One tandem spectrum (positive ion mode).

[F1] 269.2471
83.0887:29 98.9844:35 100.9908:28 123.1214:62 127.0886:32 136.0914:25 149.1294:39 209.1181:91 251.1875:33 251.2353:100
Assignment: Tentative composition C17H33O2+. RT 1.1 min.

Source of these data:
Sample origin: Homo sapiens
Method: QTOF positive mode
Material: plasma
Project: Metabolomics Workbench ST000661 - GNPS - CHOICE clinical weight loss study
Tags: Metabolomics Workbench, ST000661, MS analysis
